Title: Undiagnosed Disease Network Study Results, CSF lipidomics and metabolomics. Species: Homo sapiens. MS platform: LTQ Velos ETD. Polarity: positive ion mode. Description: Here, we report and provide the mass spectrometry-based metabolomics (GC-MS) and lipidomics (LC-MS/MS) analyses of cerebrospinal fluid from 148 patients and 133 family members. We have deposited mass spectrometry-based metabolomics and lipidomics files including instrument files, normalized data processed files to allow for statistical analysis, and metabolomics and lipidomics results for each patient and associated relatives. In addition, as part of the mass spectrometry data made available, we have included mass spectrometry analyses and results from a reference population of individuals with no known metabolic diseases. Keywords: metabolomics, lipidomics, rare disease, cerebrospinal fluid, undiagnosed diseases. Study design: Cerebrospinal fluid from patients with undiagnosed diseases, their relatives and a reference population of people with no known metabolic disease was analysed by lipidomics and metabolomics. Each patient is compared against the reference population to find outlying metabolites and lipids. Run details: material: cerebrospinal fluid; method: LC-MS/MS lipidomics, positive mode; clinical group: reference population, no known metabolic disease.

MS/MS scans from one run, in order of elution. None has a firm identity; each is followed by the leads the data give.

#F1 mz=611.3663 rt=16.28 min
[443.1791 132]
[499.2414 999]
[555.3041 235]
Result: Best ion formula, uncertain: C40H52O3P+. Class: Benzene and substituted derivatives. Estimated probability 0.66.
Peaks: 443.1791 = C28H28O3P+; 499.2414 = C32H36O3P+; 555.3041 = C36H44O3P+
Candidates for C40H51O3P [M+H]+, with the chance of each: CC(C)(C)c1ccc(OP(Oc2ccc(-c3ccccc3)cc2)Oc2ccc(C(C)(C)C)cc2C(C)(C)C)c(C(C)(C)C)c1 (in silico) (0.10); none of these (0.90)

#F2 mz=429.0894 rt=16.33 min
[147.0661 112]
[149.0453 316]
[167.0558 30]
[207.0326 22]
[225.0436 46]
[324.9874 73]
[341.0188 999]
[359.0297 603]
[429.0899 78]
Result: Reads as siloxane background ion. Estimated probability 0.95.

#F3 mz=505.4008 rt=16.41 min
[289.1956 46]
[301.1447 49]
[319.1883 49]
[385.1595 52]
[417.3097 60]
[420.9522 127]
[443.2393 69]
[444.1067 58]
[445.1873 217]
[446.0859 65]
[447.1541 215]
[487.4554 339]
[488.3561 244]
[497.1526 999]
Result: Best ion formula, uncertain: C30H53N2O4+. This scan alone may not settle the call. Some main peaks are unassigned, so the spectrum may be mixed.

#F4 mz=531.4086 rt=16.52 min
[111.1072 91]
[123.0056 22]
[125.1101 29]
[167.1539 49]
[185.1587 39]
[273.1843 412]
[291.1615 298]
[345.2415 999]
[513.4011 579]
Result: Best ion formula, uncertain: C30H59O5S+. This scan alone may not settle the call.

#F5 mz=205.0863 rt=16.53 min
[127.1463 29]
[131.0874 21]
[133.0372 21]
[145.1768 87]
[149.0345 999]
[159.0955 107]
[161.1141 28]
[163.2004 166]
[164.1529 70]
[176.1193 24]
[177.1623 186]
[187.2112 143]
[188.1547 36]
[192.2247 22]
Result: Ion formula C12H13O3+; adduct and structure open. This scan alone may not settle the call. Some main peaks are unassigned, so the spectrum may be mixed.

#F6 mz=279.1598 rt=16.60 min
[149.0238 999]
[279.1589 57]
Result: C16H23O4+; most likely C16H22O4 as [M+H]+. No structure assigned. Class: Benzene and substituted derivatives. Estimated probability 0.85.
Peaks: 149.0238 = C8H5O3+; 279.1589 = C16H23O4+ precursor
Candidates for C16H22O4 [M+H]+, with the chance of each: Diisobutyl phthalate, CC(C)COC(=O)c1ccccc1C(=O)OCC(C)C (0.30); Dibutyl phthalate, CCCCOC(=O)c1ccccc1C(=O)OCCCC (0.07); Octyl hydrogen phthalate, CCCCCCCCOC(=O)c1ccccc1C(=O)O (0.06); none of these (0.57)

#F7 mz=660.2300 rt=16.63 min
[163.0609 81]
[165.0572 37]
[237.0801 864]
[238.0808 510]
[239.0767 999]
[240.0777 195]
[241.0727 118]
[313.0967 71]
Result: Candidate ion formulas, none certain: C33H42NO9S2+ (83% of fragment height).

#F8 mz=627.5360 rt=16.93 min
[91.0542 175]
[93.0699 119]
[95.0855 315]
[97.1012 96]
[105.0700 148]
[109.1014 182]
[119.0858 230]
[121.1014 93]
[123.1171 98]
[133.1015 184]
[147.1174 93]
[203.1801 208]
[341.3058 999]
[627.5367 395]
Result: Best ion formula, uncertain: C41H71O4+.
Peaks: 91.0542 = C7H7+; 93.0699 = C7H9+; 95.0855 = C7H11+; 97.1012 = C7H13+; 105.0700 = C8H9+; 109.1014 = C8H13+; 119.0858 = C9H11+; 121.1014 = C9H13+; 123.1171 = C9H15+; 133.1015 = C10H13+; 147.1174 = C11H15+; 203.1801 = C15H23+; 341.3058 = C21H41O3+; 627.5367 = C41H71O4+ precursor

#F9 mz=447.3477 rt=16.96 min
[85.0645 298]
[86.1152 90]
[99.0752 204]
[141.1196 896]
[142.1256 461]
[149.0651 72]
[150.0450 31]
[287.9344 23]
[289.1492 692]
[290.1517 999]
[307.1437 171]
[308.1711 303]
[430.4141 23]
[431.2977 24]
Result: Ion formula C28H47O4+; adduct and structure open. Some main peaks are unassigned, so the spectrum may be mixed.

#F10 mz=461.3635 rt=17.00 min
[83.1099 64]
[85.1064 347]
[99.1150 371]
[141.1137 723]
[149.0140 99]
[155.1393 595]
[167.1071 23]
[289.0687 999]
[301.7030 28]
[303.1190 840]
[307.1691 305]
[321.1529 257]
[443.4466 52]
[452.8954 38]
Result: Best ion formula, uncertain: C29H49O4+. This scan alone may not settle the call. Some main peaks are unassigned, so the spectrum may be mixed.

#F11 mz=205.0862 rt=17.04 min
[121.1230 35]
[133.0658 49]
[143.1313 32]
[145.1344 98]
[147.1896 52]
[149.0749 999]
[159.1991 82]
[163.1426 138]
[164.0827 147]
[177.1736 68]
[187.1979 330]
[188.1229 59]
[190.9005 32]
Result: Best ion formula, uncertain: C12H13O3+. This scan alone may not settle the call. Some main peaks are unassigned, so the spectrum may be mixed.

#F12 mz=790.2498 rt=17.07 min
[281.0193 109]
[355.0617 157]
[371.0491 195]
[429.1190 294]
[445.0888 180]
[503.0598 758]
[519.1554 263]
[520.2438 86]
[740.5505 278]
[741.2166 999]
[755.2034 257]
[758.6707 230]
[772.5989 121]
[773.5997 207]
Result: Reads as siloxane background ion. This scan alone may not settle the call. Estimated probability 0.93.

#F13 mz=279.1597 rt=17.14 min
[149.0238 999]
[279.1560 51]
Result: C16H23O4+; most likely C16H22O4 as [M+H]+. No structure assigned. Class: Benzene and substituted derivatives. Estimated probability 0.84.
Peaks: 149.0238 = C8H5O3+
Candidates for C16H22O4 [M+H]+, with the chance of each: Dibutyl phthalate, CCCCOC(=O)c1ccccc1C(=O)OCCCC (0.34); Diisobutyl phthalate, CC(C)COC(=O)c1ccccc1C(=O)OCC(C)C (0.05); Octyl hydrogen phthalate, CCCCCCCCOC(=O)c1ccccc1C(=O)O (0.05); none of these (0.56)

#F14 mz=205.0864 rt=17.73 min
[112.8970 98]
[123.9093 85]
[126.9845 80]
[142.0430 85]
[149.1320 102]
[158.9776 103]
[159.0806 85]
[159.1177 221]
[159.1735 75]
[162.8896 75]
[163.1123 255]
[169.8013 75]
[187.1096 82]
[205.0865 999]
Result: Best ion formula, uncertain: C12H13O3+. This scan alone may not settle the call.

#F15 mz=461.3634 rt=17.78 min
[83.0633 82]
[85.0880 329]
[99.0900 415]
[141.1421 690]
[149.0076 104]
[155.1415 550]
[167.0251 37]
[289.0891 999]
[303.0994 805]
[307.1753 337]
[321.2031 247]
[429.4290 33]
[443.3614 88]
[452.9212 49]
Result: Ion formula C29H49O4+; adduct and structure open. This scan alone may not settle the call. Some main peaks are unassigned, so the spectrum may be mixed.

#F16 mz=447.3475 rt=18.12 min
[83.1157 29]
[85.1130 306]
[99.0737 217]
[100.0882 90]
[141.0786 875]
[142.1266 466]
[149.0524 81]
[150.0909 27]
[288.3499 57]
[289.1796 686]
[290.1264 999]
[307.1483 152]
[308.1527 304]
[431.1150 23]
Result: Best ion formula, uncertain: C28H47O4+. Some main peaks are unassigned, so the spectrum may be mixed.

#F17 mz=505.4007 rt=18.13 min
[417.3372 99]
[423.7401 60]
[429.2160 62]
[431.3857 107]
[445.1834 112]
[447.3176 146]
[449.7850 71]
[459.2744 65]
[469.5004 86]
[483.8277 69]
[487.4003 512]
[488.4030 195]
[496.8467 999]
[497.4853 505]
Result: Best ion formula, uncertain: C30H53N2O4+. This scan alone may not settle the call. Some main peaks are unassigned, so the spectrum may be mixed.

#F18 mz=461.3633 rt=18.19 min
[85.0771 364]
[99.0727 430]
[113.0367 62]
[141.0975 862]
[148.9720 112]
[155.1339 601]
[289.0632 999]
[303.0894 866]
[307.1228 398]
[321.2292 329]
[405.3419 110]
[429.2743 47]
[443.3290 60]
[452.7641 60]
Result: Ion formula C29H49O4+; adduct and structure open. This scan alone may not settle the call. Some main peaks are unassigned, so the spectrum may be mixed.

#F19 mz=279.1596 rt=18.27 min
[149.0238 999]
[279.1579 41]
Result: C16H23O4+; most likely C16H22O4 as [M+H]+. No structure assigned. Class: Benzene and substituted derivatives. Estimated probability 0.83.
Peaks: 149.0238 = C8H5O3+; 279.1579 = C16H23O4+ precursor
Candidates for C16H22O4 [M+H]+, with the chance of each: Diisobutyl phthalate, CC(C)COC(=O)c1ccccc1C(=O)OCC(C)C (0.30); Dibutyl phthalate, CCCCOC(=O)c1ccccc1C(=O)OCCCC (0.07); Octyl hydrogen phthalate, CCCCCCCCOC(=O)c1ccccc1C(=O)O (0.05); MEHP, CCCCC(CC)COC(=O)c1ccccc1C(=O)O (0.05); none of these (0.53)

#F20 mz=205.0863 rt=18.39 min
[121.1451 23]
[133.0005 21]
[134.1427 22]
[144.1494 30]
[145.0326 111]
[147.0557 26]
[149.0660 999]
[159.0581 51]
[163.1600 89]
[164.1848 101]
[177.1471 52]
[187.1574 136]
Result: Best ion formula, uncertain: C12H13O3+. This scan alone may not settle the call. Some main peaks are unassigned, so the spectrum may be mixed.

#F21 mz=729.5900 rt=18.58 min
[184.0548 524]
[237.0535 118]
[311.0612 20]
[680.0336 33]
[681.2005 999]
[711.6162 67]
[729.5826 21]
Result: Best ion formula, uncertain: C41H82N2O6P+. This scan alone may not settle the call. Some main peaks are unassigned, so the spectrum may be mixed.

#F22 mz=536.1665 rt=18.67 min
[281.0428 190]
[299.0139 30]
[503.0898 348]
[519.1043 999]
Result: Reads as siloxane background ion. This scan alone may not settle the call. Estimated probability 0.93.

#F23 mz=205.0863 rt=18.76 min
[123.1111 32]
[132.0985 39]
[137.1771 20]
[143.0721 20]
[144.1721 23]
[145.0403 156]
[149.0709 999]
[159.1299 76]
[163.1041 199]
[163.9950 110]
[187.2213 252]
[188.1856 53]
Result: Best ion formula, uncertain: C12H13O3+. This scan alone may not settle the call. Some main peaks are unassigned, so the spectrum may be mixed.

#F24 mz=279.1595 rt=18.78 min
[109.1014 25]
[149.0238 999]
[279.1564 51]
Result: Tentatively Dibutyl phthalate, CCCCOC(=O)c1ccccc1C(=O)OCCCC or a related isomer (C16H22O4, [M+H]+). Class: Benzene and substituted derivatives. Estimated probability 0.52.
Peaks: 149.0238 = C8H5O3+; 279.1564 = C16H23O4+ precursor
Candidates for C16H22O4 [M+H]+, with the chance of each: Dibutyl phthalate, CCCCOC(=O)c1ccccc1C(=O)OCCCC (0.52); Diisobutyl phthalate, CC(C)COC(=O)c1ccccc1C(=O)OCC(C)C (0.07); MEHP, CCCCC(CC)COC(=O)c1ccccc1C(=O)O (0.05); none of these (0.36)

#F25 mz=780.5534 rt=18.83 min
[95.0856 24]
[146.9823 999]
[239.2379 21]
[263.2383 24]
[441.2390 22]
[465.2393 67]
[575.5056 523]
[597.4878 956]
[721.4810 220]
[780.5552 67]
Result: C42H80NNaO8P+; most likely C42H80NO8P as [M+Na]+. No structure assigned. Class: Glycerophospholipids. Estimated probability 0.83.
Peaks: 146.9823 = C2H5NaO4P+; 465.2393 = C23H39NaO6P+; 575.5056 = C37H67O4+; 721.4810 = C39H71NaO8P+; 780.5552 = C42H80NNaO8P+ precursor

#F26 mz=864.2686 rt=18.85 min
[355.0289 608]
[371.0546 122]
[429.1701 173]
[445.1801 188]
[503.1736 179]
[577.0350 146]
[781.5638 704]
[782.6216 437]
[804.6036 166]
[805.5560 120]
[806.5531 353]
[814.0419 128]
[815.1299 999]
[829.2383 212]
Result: Reads as siloxane background ion. This scan alone may not settle the call. Estimated probability 0.93.

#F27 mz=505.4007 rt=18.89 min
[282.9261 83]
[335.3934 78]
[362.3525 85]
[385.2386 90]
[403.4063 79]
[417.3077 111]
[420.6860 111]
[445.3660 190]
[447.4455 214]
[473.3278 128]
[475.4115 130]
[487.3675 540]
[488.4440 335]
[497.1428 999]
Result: Best ion formula, uncertain: C30H53N2O4+. This scan alone may not settle the call.

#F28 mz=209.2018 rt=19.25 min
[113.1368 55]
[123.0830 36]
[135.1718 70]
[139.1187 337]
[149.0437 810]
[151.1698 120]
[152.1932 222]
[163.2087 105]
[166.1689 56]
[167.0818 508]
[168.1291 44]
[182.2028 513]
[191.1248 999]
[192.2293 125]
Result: Ion formula C13H25N2+; adduct and structure open. This scan alone may not settle the call. Some main peaks are unassigned, so the spectrum may be mixed.

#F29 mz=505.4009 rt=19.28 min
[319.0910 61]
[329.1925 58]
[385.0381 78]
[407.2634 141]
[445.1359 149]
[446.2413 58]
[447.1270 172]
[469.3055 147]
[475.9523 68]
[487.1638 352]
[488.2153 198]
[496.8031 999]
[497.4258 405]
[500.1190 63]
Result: Best ion formula, uncertain: C30H53N2O4+. This scan alone may not settle the call. Some main peaks are unassigned, so the spectrum may be mixed.
